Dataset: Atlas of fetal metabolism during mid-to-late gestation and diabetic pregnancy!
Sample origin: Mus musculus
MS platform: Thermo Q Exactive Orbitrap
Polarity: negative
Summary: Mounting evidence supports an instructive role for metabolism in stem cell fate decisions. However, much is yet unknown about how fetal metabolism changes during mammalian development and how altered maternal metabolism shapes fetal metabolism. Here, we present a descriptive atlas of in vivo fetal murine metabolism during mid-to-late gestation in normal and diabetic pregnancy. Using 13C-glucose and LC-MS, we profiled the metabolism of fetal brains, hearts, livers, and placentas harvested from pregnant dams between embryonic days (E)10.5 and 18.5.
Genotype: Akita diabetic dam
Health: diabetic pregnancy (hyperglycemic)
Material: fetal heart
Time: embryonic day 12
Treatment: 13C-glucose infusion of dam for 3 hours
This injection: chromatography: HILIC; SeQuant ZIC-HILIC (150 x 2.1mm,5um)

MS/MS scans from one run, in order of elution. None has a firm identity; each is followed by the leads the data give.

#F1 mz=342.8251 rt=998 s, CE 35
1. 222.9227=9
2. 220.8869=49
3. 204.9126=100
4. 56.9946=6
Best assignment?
Reads as inorganic or metal-containing ion.

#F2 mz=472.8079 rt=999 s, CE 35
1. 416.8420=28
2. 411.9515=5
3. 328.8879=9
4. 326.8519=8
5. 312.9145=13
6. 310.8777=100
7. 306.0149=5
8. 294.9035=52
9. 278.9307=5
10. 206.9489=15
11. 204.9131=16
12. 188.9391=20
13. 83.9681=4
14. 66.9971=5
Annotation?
Reads as inorganic or metal-containing ion.

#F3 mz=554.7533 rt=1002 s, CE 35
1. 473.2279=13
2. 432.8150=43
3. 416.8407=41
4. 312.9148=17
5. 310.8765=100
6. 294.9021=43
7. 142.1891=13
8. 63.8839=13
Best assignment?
Reads as inorganic or metal-containing ion.

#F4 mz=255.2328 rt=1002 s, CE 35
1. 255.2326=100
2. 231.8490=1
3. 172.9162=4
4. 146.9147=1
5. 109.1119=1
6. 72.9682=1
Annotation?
Ion formula probably C16H31O2-.

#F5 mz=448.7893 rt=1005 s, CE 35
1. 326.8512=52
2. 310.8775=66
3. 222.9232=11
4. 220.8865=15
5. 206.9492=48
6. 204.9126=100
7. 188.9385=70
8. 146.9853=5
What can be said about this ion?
Reads as inorganic or metal-containing ion.

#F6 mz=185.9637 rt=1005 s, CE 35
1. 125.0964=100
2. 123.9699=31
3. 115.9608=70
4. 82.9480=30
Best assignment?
Reads as inorganic or metal-containing ion.

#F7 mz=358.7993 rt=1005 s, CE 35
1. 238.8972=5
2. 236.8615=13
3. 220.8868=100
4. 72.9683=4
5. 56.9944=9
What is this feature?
Reads as inorganic or metal-containing ion.

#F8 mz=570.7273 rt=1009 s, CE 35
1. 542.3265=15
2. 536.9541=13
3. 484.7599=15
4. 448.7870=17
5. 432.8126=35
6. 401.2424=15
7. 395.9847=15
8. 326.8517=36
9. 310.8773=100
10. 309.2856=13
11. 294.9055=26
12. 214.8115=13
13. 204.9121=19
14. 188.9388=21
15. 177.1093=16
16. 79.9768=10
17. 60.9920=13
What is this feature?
Reads as inorganic or metal-containing ion.

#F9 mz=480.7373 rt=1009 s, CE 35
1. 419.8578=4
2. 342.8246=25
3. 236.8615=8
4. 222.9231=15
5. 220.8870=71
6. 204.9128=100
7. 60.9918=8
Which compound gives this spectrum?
Reads as inorganic or metal-containing ion.

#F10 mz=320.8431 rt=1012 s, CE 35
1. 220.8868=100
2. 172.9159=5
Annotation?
Reads as inorganic or metal-containing ion.

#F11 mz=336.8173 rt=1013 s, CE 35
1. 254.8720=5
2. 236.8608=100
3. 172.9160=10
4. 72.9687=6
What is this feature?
Reads as inorganic or metal-containing ion.

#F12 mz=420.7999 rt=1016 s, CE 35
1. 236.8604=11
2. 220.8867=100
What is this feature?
Reads as inorganic or metal-containing ion.

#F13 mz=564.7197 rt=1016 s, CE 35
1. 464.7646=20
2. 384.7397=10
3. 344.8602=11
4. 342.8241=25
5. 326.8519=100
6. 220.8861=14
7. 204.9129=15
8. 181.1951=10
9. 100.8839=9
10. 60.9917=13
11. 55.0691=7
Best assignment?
Reads as inorganic or metal-containing ion.

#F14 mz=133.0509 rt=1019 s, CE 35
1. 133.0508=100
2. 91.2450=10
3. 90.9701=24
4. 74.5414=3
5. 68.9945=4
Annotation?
Ion formula probably C5H9O4-. A better scan would help confirm this.

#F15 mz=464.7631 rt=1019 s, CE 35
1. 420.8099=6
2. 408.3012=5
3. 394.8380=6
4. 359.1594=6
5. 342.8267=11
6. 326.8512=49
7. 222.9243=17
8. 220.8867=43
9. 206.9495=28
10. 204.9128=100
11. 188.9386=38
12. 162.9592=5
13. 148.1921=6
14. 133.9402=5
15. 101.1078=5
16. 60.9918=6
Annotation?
Reads as inorganic or metal-containing ion.

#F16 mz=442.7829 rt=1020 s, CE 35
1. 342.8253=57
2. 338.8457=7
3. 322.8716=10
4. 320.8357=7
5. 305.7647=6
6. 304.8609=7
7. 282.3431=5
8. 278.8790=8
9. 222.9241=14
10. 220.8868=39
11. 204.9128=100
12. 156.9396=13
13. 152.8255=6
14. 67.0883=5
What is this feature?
Reads as inorganic or metal-containing ion.

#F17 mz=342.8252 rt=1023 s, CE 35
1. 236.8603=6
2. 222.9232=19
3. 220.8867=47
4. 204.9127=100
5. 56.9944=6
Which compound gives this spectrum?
Reads as inorganic or metal-containing ion.

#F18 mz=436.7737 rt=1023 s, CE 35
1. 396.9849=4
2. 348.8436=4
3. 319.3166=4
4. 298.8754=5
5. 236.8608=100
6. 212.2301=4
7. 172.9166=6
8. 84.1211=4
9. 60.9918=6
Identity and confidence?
Reads as inorganic or metal-containing ion.

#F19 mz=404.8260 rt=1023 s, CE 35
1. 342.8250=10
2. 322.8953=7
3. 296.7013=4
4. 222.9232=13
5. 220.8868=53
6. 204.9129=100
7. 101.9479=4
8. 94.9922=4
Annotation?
Reads as inorganic or metal-containing ion.

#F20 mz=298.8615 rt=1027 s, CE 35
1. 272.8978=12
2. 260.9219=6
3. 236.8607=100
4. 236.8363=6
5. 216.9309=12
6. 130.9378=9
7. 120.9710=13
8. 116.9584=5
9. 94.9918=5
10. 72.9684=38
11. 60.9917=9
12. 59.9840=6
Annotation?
Reads as inorganic or metal-containing ion.

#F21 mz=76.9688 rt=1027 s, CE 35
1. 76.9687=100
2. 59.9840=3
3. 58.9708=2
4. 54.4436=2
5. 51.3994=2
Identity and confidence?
Reads as inorganic or metal-containing ion. A better scan would help confirm this.

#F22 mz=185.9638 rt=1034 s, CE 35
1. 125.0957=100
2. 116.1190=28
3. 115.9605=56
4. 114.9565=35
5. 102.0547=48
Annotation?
Reads as inorganic or metal-containing ion. A better scan would help confirm this.

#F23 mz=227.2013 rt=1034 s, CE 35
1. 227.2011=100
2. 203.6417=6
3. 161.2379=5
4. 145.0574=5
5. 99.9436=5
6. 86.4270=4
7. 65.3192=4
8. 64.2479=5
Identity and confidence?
Ion formula probably C14H27O2-. A better scan would help confirm this.

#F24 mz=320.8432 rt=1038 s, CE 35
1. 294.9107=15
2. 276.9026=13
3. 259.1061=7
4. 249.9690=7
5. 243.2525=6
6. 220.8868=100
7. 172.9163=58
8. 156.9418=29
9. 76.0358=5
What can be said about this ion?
Reads as inorganic or metal-containing ion.

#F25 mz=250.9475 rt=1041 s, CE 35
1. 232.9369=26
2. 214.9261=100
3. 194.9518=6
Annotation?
Reads as inorganic or metal-containing ion.
